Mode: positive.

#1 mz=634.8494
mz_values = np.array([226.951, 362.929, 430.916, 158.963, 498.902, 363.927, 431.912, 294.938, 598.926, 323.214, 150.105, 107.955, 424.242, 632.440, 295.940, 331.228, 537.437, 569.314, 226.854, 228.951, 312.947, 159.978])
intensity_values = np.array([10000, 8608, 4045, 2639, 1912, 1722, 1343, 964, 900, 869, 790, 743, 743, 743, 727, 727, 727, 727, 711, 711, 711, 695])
Reads as inorganic or metal-containing ion. Confidence 0.80. tR 12.1 min.

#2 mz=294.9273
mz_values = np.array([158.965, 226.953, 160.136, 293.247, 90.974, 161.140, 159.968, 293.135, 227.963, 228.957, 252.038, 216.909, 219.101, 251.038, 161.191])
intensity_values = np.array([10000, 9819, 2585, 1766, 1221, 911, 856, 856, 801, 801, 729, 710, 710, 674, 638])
Reads as inorganic or metal-containing ion. Confidence 0.80. tR 12.4 min.

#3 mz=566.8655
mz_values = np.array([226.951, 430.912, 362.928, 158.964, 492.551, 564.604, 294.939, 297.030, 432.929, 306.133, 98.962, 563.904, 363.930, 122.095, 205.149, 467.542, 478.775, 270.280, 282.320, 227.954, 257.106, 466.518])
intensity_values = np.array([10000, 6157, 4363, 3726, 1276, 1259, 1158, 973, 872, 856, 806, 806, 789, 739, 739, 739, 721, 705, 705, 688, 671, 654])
Reads as inorganic or metal-containing ion. Confidence 0.80. tR 12.0 min.

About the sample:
Source: Cyanobacteria
Instrument: maXis
Preparation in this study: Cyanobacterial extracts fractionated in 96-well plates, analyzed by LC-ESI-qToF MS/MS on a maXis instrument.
Method: LC-ESI-qToF MS/MS, maXis
Project: Cyanobacteria
Accession: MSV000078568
